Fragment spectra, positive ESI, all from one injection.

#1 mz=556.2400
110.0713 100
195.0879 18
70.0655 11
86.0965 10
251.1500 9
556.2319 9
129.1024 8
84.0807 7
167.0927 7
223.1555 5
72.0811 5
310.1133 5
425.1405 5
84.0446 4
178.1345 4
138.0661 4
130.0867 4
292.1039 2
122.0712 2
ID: Ranked ion formulas (unconfirmed): C27H34N5O8+ 0.11. By mass alone: 167.0927 C7H11N4O+, 129.1024 C6H13N2O+, 110.0713 C5H8N3+, 86.0965 C5H12N+, 84.0807 C5H10N+, 70.0655 C4H8N+. It comes off at 0.4 min.

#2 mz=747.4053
70.0654 100 C4H8N+
86.0966 61 C5H12N+
147.1128 54 C6H15N2O2+
129.1021 51 C6H13N2O+
268.1293 41 C12H18N3O4+
167.0818 41
84.0809 34 C5H10N+
130.0863 31 C6H12NO2+
72.0811 30 C4H10N+
278.1527 14 C11H24N3O3S+
139.0870 13 C7H11N2O+
185.0929 13
185.1656 11 C10H21N2O+
104.0527 10 C4H10NS+
250.1200 10
563.2833 10
102.0550 9 C4H8NO2+
205.1004 9
157.1338 9 C8H17N2O+
157.0971 9 C7H13N2O2+
84.0444 7 C4H6NO+
141.1022 7 C7H13N2O+
584.0766 7
249.2096 7
74.0601 7 C3H8NO+
374.6769 6
381.3640 6
217.1234 6 C7H17N6S+
ID: Ion C32H59N8O10S+, likely [M+H]+ of C32H58N8O10S; structure open. It comes off at 0.4 min.

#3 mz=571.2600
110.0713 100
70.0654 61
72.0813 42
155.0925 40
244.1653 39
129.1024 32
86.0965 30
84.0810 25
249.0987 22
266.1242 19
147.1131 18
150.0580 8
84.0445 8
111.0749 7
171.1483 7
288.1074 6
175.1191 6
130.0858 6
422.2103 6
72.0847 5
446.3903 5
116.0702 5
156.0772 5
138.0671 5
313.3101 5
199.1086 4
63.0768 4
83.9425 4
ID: Ranked ion formulas (unconfirmed): C25H39N4O11+ 0.10. By mass alone: 155.0925 C6H11N4O+, 147.1131 C6H15N2O2+, 129.1024 C6H13N2O+, 116.0702 C5H10NO2+, 110.0713 C5H8N3+, 86.0965 C5H12N+, 84.0810 C5H10N+, 84.0445 C4H6NO+, 72.0813 C4H10N+, 70.0654 C4H8N+. It comes off at 0.4 min.

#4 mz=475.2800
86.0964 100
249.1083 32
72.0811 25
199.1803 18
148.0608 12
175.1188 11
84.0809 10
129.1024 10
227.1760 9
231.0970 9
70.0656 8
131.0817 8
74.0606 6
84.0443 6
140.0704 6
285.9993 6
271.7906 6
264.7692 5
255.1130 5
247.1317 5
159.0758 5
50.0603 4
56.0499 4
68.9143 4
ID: Ranked ion formulas (unconfirmed): C26H39N2O6+ 0.52. Assuming C26H39N2O6+: peaks explained: 255.1130 C15H15N2O2+, 249.1083 C9H17N2O6+, 231.0970 C9H15N2O5+, 227.1760 C12H23N2O2+, 199.1803 C11H23N2O+, 159.0758 C6H11N2O3+, 148.0608 C5H10NO4+, 140.0704 C7H10NO2+, 131.0817 C5H11N2O2+, 129.1024 C6H13N2O+, 86.0964 C5H12N+, 84.0809 C5H10N+, 84.0443 C4H6NO+, 74.0606 C3H8NO+, 72.0811 C4H10N+, 70.0656 C4H8N+. It comes off at 1.3 min.

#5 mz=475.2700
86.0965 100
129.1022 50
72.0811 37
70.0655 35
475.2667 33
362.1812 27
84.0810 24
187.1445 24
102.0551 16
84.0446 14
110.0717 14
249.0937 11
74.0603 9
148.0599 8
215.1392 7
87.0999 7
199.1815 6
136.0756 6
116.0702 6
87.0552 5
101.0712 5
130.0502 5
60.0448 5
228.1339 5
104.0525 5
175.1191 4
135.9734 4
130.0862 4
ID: By mass alone: 136.0756 C8H10NO+, 130.0502 C5H8NO3+, 129.1022 C6H13N2O+, 116.0702 C5H10NO2+, 102.0551 C4H8NO2+, 101.0712 C4H9N2O+, 87.0552 C3H7N2O+, 86.0965 C5H12N+, 84.0810 C5H10N+, 84.0446 C4H6NO+, 74.0603 C3H8NO+, 72.0811 C4H10N+, 70.0655 C4H8N+. It comes off at 2.1 min.

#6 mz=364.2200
70.0654 100 C4H8N+
86.0965 86 C5H12N+
364.2212 49 C17H31N3NaO4+ precursor
84.0809 35 C5H10N+
72.0810 32 C4H10N+
267.1676 22 C12H24N2NaO3+ (C5H7NO lost)
138.0526 21 C5H9NNaO2+
129.1020 21 C6H13N2O+
120.0807 18 C8H10N+
84.0444 15 C4H6NO+
110.0714 14 C5H8N3+
147.1128 13 C6H15N2O2+
157.0972 12 C7H13N2O2+
130.0864 11 C6H12NO2+
307.6782 10
155.0816 7 C7H11N2O2+
154.0838 5 C6H13NNaO2+
171.1139 5
102.0554 5 C4H8NO2+
136.0757 4 C8H10NO+
217.1184 4 C9H17N2O4+
101.0710 4 C4H9N2O+
87.0997 4
141.1019 4
116.0710 4
104.0529 4
284.1235 4
74.0604 4
ID: Ion C17H31N3NaO4+, likely [M+Na]+ of C17H31N3O4; structure open. It comes off at 2.2 min.

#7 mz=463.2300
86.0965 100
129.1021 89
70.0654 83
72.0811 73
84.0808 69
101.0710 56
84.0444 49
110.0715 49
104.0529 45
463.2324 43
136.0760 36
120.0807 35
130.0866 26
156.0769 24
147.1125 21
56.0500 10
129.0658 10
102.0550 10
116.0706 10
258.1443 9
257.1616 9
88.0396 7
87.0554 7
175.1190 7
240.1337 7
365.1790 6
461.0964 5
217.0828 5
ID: Ranked ion formulas (unconfirmed): C21H31N6O6+ 0.44. By mass alone: 156.0769 C6H10N3O2+, 147.1125 C6H15N2O2+, 136.0760 C8H10NO+, 130.0866 C6H12NO2+, 129.1021 C6H13N2O+, 129.0658 C5H9N2O2+, 120.0807 C8H10N+, 116.0706 C5H10NO2+, 110.0715 C5H8N3+, 102.0550 C4H8NO2+, 101.0710 C4H9N2O+, 88.0396 C3H6NO2+, 87.0554 C3H7N2O+, 86.0965 C5H12N+, 84.0808 C5H10N+, 84.0444 C4H6NO+, 72.0811 C4H10N+, 70.0654 C4H8N+, 56.0500 C3H6N+. It comes off at 2.3 min.

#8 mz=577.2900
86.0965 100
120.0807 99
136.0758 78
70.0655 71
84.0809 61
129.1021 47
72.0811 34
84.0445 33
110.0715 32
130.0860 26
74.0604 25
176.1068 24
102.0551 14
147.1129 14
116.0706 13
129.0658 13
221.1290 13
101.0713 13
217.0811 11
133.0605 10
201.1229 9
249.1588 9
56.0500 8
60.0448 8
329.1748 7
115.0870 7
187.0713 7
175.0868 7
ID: Ranked ion formulas (unconfirmed): C33H41N2O7+ 0.27. By mass alone: 147.1129 C6H15N2O2+, 136.0758 C8H10NO+, 129.1021 C6H13N2O+, 129.0658 C5H9N2O2+, 120.0807 C8H10N+, 116.0706 C5H10NO2+, 115.0870 C5H11N2O+, 110.0715 C5H8N3+, 102.0551 C4H8NO2+, 101.0713 C4H9N2O+, 86.0965 C5H12N+, 84.0809 C5H10N+, 84.0445 C4H6NO+, 74.0604 C3H8NO+, 72.0811 C4H10N+, 70.0655 C4H8N+, 60.0448 C2H6NO+, 56.0500 C3H6N+. It comes off at 2.3 min.

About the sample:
Sample origin: Mus musculus
Acquired on: Q Exactive
Method: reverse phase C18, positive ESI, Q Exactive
Material: caecum
Extract: methanol-water (1:1)
Title: ABX 3D Mouse Plates 1-16
